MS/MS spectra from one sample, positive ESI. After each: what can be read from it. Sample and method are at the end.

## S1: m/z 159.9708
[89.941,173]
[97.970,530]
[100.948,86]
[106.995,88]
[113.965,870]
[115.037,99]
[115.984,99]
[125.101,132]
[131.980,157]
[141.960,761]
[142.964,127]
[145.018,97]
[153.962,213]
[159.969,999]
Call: Likely inorganic or metal-containing ion. Estimated probability 0.80. Observed at 2.7 min.

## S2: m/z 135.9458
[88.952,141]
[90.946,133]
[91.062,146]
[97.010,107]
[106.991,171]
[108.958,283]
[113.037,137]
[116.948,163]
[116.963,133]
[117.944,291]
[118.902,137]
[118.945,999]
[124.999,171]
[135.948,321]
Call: Likely inorganic or metal-containing ion. Estimated probability 0.65. Observed at 2.4 min.

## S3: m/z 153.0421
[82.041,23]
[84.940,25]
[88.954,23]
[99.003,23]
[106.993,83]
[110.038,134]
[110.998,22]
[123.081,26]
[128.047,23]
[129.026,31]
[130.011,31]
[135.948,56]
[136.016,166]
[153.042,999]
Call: Precursor loses NH3 to 136.016, HNCO to 110.038. No formula scored well. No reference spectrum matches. Observed at 0.5 min.

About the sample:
Organism or sample type: Mus musculus
MS platform: maXis 4G
This injection: extract: methanol; dose: 10x dilution; material: portal vein blood plasma; setting: specific-pathogen-free
Project: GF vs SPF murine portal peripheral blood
